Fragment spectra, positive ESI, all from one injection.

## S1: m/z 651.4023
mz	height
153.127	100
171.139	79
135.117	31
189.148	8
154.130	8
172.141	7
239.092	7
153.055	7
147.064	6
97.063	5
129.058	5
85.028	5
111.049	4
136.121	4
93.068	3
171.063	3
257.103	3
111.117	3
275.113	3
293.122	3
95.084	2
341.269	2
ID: [M+H]+ of C32H58O13; a weak lead is Rha-Rha-C10-C10, CCCCCCCC(CC(=O)O)OC(=O)CC(CCCCCCC)OC1OC(C)C(O)C(O)C1OC1OC(C)C(O)C(O)C1O or something close to it. Class: Fatty Acyls. Estimated probability 0.50. Eluted at 5.0 min.
Ranked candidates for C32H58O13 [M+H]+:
  Rha-Rha-C10-C10, CCCCCCCC(CC(=O)O)OC(=O)CC(CCCCCCC)OC1OC(C)C(O)C(O)C1OC1OC(C)C(O)C(O)C1O: 50%
  CCCCCCCC(CC(=O)O)OC(=O)CC(CCCCCCC)OC1OC(C)C(O)C(OC2OC(C)C(O)C(O)C2O)C1O: 8%
  something else: 42%
Annotated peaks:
  85.028 C4H5O2+
  97.063 C6H9O+
  135.117 C10H15+
  147.064 C6H11O4+
  153.055 C8H9O3+
  153.127 C10H17O+
  171.139 C10H19O2+
  189.148 C10H21O3+
  239.092 C12H15O5+

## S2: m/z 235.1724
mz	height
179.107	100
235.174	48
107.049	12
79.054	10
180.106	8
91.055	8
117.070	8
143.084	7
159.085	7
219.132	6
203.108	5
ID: [M+H]+ of C15H22O2; a weak lead is 3,5-Ditert-butyl-4-hydroxybenzaldehyde, CC(C)(C)c1cc(C=O)cc(C(C)(C)C)c1O or something close to it. Estimated probability 0.56. Eluted at 5.0 min.
Ranked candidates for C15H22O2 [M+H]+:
  3,5-Ditert-butyl-4-hydroxybenzaldehyde, CC(C)(C)c1cc(C=O)cc(C(C)(C)C)c1O: 49%
  heptyl 2-methylbenzoate, CCCCCCCOC(=O)c1ccccc1C: 16%
  3,5-Di-tert-butylsalicylaldehyde, CC(C)(C)c1cc(C=O)c(O)c(C(C)(C)C)c1: 15%
  3,5-Di-tert-butylbenzoic acid, CC(C)(C)c1cc(C(=O)O)cc(C(C)(C)C)c1: 7%
  something else: 13%
Annotated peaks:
  79.054 C6H7+ (C9H16O2 lost)
  91.055 C7H7+ (C8H16O2 lost)
  107.049 C7H7O+ (C8H16O lost)
  117.070 C9H9+ (C6H14O2 lost)
  179.107 C11H15O2+ (C4H8 lost)

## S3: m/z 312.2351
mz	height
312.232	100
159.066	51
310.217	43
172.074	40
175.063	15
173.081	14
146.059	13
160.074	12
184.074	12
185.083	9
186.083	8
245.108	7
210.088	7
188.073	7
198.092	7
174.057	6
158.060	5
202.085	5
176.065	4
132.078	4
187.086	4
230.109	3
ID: Ion C21H30NO+, likely [M+H]+ of C21H29NO; structure open. Class: Quinolines and derivatives. This scan alone may not settle the call. Estimated probability 0.87. Eluted at 5.0 min.
Ranked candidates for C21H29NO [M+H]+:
  2-(3'-(2'-hexylcyclopropyl)propyl)-4-hydroxyquinoline, CCCCCCC1CC1CCCc1cc(=O)c2ccccc2[nH]1: 7%
  CCCCCCCCCC=CCc1cc(=O)c2ccccc2[nH]1 (in silico): 6%
  something else: 87%
Annotated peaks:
  146.059 C9H8NO+ (C12H22 lost)
  158.060 C10H8NO+ (C11H22 lost)
  160.074 C10H10NO+ (C11H20 lost)
  172.074 C11H10NO+ (C10H20 lost)
  184.074 C12H10NO+ (C9H20 lost)
  198.092 C13H12NO+ (C8H18 lost)
  312.232 precursor

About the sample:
Source: Pseudomonas aeruginosa
Acquired on: microTOF LC
Run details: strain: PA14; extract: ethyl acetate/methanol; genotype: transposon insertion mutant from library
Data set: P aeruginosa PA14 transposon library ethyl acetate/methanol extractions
